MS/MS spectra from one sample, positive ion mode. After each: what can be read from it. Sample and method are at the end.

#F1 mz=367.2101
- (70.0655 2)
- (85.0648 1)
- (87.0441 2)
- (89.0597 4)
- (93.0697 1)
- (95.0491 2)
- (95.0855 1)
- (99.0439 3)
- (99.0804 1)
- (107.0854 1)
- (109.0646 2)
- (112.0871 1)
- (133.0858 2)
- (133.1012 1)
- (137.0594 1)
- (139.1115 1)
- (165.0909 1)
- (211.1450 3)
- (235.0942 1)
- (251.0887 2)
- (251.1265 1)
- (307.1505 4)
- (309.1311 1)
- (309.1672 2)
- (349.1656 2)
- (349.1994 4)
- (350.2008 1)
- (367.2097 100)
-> Precursor loses H2O to 349.1994. By mass alone: 133.1012 C10H13+, 107.0854 C8H11+, 95.0855 C7H11+, 93.0697 C7H9+, 89.0597 C4H9O2+, 87.0441 C4H7O2+, 70.0655 C4H8N+. Often a marker: 89.0597 (polyethylene glycol unit), 70.0655 (proline immonium); isomers are possible. Retention time: 132 s.

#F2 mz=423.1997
- (107.0491 5) = C7H7O+
- (131.0491 6) = C9H7O+
- (133.0647 4)
- (151.0753 4)
- (161.0598 7) = C10H9O2+
- (163.0754 17) = C10H11O2+
- (167.0703 100) = C9H11O3+
- (168.0737 10)
- (181.0859 5) = C10H13O3+
- (187.0752 3)
- (193.0858 21) = C11H13O3+
- (423.1946 5)
-> Tentatively 5,5'-Dimethoxysecoisolariciresinol, COc1cc(CC(CO)C(CO)Cc2cc(OC)c(O)c(OC)c2)cc(OC)c1O (C22H30O8, [M+H]+). Retention time: 132 s.
Ranked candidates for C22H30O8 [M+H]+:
- 5,5'-Dimethoxysecoisolariciresinol, COc1cc(CC(CO)C(CO)Cc2cc(OC)c(O)c(OC)c2)cc(OC)c1O 56%
- COc1cc(CC(O)C(O)CC(O)CCc2cc(OC)c(O)c(OC)c2)ccc1O 4%
- something else 40%

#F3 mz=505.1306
- (70.0655 1)
- (73.0287 21) = C3H5O2+
- (87.0440 2) = C4H7O2+
- (89.0598 22) = C4H9O2+
- (90.0632 1)
- (95.0492 1)
- (133.0861 11) = C6H13O3+
- (140.0685 1)
- (147.0053 1)
- (162.0288 9) = C7H7NaO3+•
- (177.1118 3) = C8H17O4+
- (181.0492 5) = C9H9O4+
- (181.0860 2) = C10H13O3+
- (220.0341 4) = C9H9NaO5+•
- (221.0416 1)
- (221.0798 1)
- (234.0861 4) = C11H15NaO4+•
- (263.0888 3) = C12H16NaO5+
- (267.1571 1)
- (365.0848 3)
- (505.1319 100) = precursor
-> Tentatively 4-Hydroxy-2-methoxyphenol 1-O-(6-O-syringoyl)glucoside, COc1cc(O)ccc1OC1OC(COC(=O)c2cc(OC)c(O)c(OC)c2)C(O)C(O)C1O or a related isomer (C22H26O12, [M+Na]+). Likely class: Tannins. Retention time: 128 s.
Ranked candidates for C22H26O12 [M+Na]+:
- 4-Hydroxy-2-methoxyphenol 1-O-(6-O-syringoyl)glucoside, COc1cc(O)ccc1OC1OC(COC(=O)c2cc(OC)c(O)c(OC)c2)C(O)C(O)C1O 18%
- COc1cc(OC2OC(COC(=O)c3cc(OC)c(O)c(OC)c3)C(O)C(O)C2O)ccc1O 12%
- something else 70%

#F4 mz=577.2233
- (59.0496 30) = C3H7O+
- (73.0285 3) = C3H5O2+
- (85.0286 9) = C4H5O2+
- (87.0442 9) = C4H7O2+
- (89.0598 48) = C4H9O2+
- (103.0754 32) = C5H11O2+
- (123.0440 13) = C7H7O2+
- (133.0859 26) = C6H13O3+
- (147.1014 11) = C7H15O3+
- (151.0390 64) = C8H7O3+
- (152.0421 4)
- (163.0390 8) = C9H7O3+
- (163.1116 4) = C11H15O+
- (165.0550 3) = C9H9O3+
- (169.0496 3) = C8H9O4+
- (177.1122 4) = C8H17O4+
- (234.0859 4)
- (247.1328 10) = C15H19O3+
- (267.1557 20) = C13H24NaO4+
- (275.1273 9) = C16H19O4+
- (286.0494 7)
- (293.1373 18)
- (294.1416 3)
- (313.0916 3) = C14H17O8+
- (315.0736 3)
- (316.0609 8)
- (333.1286 4)
- (577.2258 100) = precursor
-> Ion C27H38NaO12+, likely [M+Na]+ of C27H38O12; structure open. This scan alone may not settle the call. Retention time: 134 s.
Ranked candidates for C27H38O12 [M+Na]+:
- Ssioriside, COc1cc(CC(CO)C(COC2OCC(O)C(O)C2O)Cc2cc(OC)c(O)c(OC)c2)cc(OC)c1O 31%
- something else 69%

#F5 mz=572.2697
- (107.0492 3)
- (131.0492 4)
- (151.0754 4) = C9H11O2+
- (161.0597 6) = C10H9O2+
- (163.0754 19) = C10H11O2+
- (167.0703 100) = C9H11O3+
- (168.0737 9)
- (177.0910 4)
- (179.0702 4) = C10H11O3+
- (181.0497 4)
- (181.0859 10) = C10H13O3+
- (193.0858 25) = C11H13O3+
- (194.0892 3)
- (233.1170 4) = C14H17O3+
- (237.1122 4)
- (355.1542 10)
- (387.1805 7)
- (405.1907 17) = C22H29O7+
- (406.1943 4)
-> Tentatively Ssioriside, COc1cc(CC(CO)C(COC2OCC(O)C(O)C2O)Cc2cc(OC)c(O)c(OC)c2)cc(OC)c1O or a related isomer (C27H38O12, [M+NH4]+). Likely class: Lignan glycosides. Retention time: 133 s.
Ranked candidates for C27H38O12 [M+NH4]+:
- Ssioriside, COc1cc(CC(CO)C(COC2OCC(O)C(O)C2O)Cc2cc(OC)c(O)c(OC)c2)cc(OC)c1O 69%
- something else 31%

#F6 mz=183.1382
- (71.0495 40) = C4H7O+
- (81.0701 16) = C6H9+
- (89.0598 29)
- (93.0700 9) = C7H9+
- (95.0492 10) = C6H7O+
- (95.0856 81) = C7H11+
- (96.0889 7)
- (97.0649 11) = C6H9O+
- (99.0441 7) = C5H7O2+
- (107.0855 11) = C8H11+
- (113.9637 37)
- (119.0856 8) = C9H11+
- (121.1012 11) = C9H13+
- (123.0441 9)
- (123.0805 21) = C8H11O+
- (123.1168 100) = C9H15+
- (124.1202 11)
- (125.0596 14) = C7H9O2+
- (125.0961 35) = C8H13O+
- (131.9742 13)
- (137.0961 11) = C9H13O+
- (141.1274 39) = C9H17O+
- (141.9586 7)
- (151.0698 10)
- (159.9693 9)
- (165.0911 14)
- (165.1275 11) = C11H17O+
- (183.1377 14) = precursor
-> Ion C11H19O2+, likely [M+H]+ of C11H18O2; structure open. Retention time: 135 s.

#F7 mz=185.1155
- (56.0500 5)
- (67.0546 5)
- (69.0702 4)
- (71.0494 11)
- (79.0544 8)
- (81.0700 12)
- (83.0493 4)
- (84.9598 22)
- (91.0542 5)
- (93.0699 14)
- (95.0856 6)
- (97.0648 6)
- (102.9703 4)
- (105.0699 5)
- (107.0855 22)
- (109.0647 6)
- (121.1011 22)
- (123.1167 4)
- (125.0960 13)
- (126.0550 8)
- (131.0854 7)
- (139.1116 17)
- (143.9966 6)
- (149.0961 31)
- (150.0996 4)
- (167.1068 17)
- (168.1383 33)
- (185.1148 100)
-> By mass alone: 123.1167 C9H15+, 121.1011 C9H13+, 107.0855 C8H11+, 95.0856 C7H11+, 93.0699 C7H9+, 83.0493 C5H7O+, 81.0700 C6H9+, 79.0544 C6H7+, 71.0494 C4H7O+, 69.0702 C5H9+. Retention time: 132 s.

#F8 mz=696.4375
- (87.0441 15) = C4H7O2+
- (89.0598 100) = C4H9O2+ (piece *CCOCCO)
- (90.0630 3)
- (131.0703 5) = C6H11O3+
- (133.0859 54) = C6H13O3+ (piece *CCOCCOCCO)
- (177.1121 13) = C8H17O4+ (piece *CCOCCOCCOCCO)
-> Likely HO-PEG15-OH, OCCOCCOCCOCCOCCOCCOCCOCCOCCOCCOCCOCCOCCOCCOCCO (C30H62O16, [M+NH4]+). Likely class: Organooxygen compounds. Retention time: 133 s.
Ranked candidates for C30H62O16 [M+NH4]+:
- HO-PEG15-OH, OCCOCCOCCOCCOCCOCCOCCOCCOCCOCCOCCOCCOCCOCCOCCO 89%
- something else 11%

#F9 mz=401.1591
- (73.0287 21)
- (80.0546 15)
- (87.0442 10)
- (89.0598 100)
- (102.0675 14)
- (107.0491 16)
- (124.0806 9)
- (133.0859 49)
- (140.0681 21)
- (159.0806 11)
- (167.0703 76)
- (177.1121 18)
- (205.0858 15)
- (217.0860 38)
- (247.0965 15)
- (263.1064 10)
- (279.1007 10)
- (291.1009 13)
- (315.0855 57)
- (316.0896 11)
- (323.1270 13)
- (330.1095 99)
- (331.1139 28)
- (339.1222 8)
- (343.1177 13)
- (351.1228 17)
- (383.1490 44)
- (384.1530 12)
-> Likely calcium adduct ion: CaC16H29N2O7+. Retention time: 135 s.

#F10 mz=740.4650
- (87.0442 19) = C4H7O2+
- (89.0598 100) = C4H9O2+ (piece *CCOCCO)
- (90.0630 4)
- (131.0703 5) = C6H11O3+
- (133.0859 58) = C6H13O3+ (piece *CCOCCOCCO)
- (177.1120 14) = C8H17O4+ (piece *CCOCCOCCOCCO)
- (367.2115 3)
-> Likely HO-PEG16-OH, OCCOCCOCCOCCOCCOCCOCCOCCOCCOCCOCCOCCOCCOCCOCCOCCO (C32H66O17, [M+NH4]+). Retention time: 136 s.
Ranked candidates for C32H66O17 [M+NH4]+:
- HO-PEG16-OH, OCCOCCOCCOCCOCCOCCOCCOCCOCCOCCOCCOCCOCCOCCOCCOCCO 84%
- something else 16%

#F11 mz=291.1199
- (71.0495 2) = C4H7O+
- (81.0702 1) = C6H9+
- (95.0492 2) = C6H7O+
- (95.0855 2) = C7H11+
- (99.0441 3) = C5H7O2+
- (107.0854 2) = C8H11+
- (109.0649 2) = C7H9O+
- (109.1011 2) = C8H13+
- (111.0805 2) = C7H11O+
- (123.0804 3) = C8H11O+
- (125.0960 5) = C8H13O+
- (133.1011 2) = C10H13+
- (135.0804 1) = C9H11O+
- (141.0908 2) = C8H13O2+
- (151.1116 2) = C10H15O+
- (153.0910 14) = C9H13O2+
- (165.0900 3)
- (181.0491 2) = C9H9O4+
- (183.1010 2) = C10H15O3+
- (209.1536 8)
- (210.1572 2)
- (211.1696 2)
- (227.1644 5)
- (239.1282 3) = C13H19O4+
- (239.1640 9)
- (251.1245 2)
- (257.1740 3)
- (291.1198 100) = precursor
-> Ion C14H20NaO5+, likely [M+Na]+ of C14H20O5; structure open. Retention time: 128 s.

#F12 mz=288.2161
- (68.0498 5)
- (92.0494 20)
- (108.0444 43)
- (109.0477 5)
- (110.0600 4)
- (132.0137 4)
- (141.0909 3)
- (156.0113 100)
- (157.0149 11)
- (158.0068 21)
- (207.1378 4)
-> Tentative composition C15H30NO4+. This scan alone may not settle the call. Much of the strong signal is not assigned to this ion. Retention time: 128 s.

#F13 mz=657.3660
- (54.0736 2)
- (54.0764 1)
- (64.0189 2)
- (87.0444 2) = C4H7O2+
- (89.0598 7) = C4H9O2+ (piece *CCOCCO)
- (91.9283 2)
- (133.0853 2) = C6H13O3+ (piece *CCOCCOCCO)
- (140.0681 3)
- (151.0394 3) = C8H7O3+
- (163.9013 2)
- (181.0499 19) = C9H9O4+
- (267.1574 3)
- (657.3671 100) = precursor
-> Likely HO-PEG14-OH, OCCOCCOCCOCCOCCOCCOCCOCCOCCOCCOCCOCCOCCOCCO (C28H58O15, [M+Na]+). This scan alone may not settle the call. Retention time: 131 s.
Ranked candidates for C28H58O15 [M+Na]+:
- HO-PEG14-OH, OCCOCCOCCOCCOCCOCCOCCOCCOCCOCCOCCOCCOCCOCCO 72%
- something else 28%

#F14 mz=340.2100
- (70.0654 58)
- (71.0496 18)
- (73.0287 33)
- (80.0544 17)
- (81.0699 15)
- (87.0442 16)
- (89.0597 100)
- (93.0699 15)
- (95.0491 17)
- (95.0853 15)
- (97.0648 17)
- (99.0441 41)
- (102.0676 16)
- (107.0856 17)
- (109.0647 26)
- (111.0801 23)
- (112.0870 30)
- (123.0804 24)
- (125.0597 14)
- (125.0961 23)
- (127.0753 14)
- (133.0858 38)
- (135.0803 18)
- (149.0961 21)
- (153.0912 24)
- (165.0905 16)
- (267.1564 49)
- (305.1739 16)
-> Precursor loses H2O + NH3 to 305.1739. By mass alone: 107.0856 C8H11+, 95.0853 C7H11+, 93.0699 C7H9+, 89.0597 C4H9O2+, 87.0442 C4H7O2+, 81.0699 C6H9+, 73.0287 C3H5O2+, 71.0496 C4H7O+, 70.0654 C4H8N+. Often a marker: 89.0597 (polyethylene glycol unit), 70.0654 (proline immonium); isomers are possible. Retention time: 135 s.

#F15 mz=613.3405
- (62.0253 1)
- (89.0598 3) = C4H9O2+ (piece *CCOCCO)
- (105.0337 1) = C7H5O+
- (123.0436 1) = C7H7O2+
- (127.0394 1) = C6H7O3+
- (133.0856 2) = C6H13O3+ (piece *CCOCCOCCO)
- (140.0677 1)
- (151.0389 1) = C8H7O3+
- (156.0116 1)
- (163.0385 1) = C9H7O3+
- (167.0704 5) = C9H11O3+
- (181.0495 13) = C9H9O4+
- (187.0766 1)
- (205.0475 1)
- (205.0868 1) = C12H13O3+
- (233.0806 5) = C13H13O4+
- (249.1111 1)
- (263.0903 2)
- (265.1032 1)
- (285.0209 1)
- (307.1512 1)
- (353.1935 3)
- (387.1419 1)
- (417.1536 4)
- (468.6714 1)
- (613.3409 100) = precursor
-> Likely HO-PEG13-OH, OCCOCCOCCOCCOCCOCCOCCOCCOCCOCCOCCOCCOCCO (C26H54O14, [M+Na]+). This ion alone may not settle the call. Retention time: 128 s.

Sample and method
Species: Homo sapiens
MS platform: Q Exactive
Material: oral cavity swab
Extract: ethanol-water (9:1)
Method: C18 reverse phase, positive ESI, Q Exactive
Time: day 0
MassIVE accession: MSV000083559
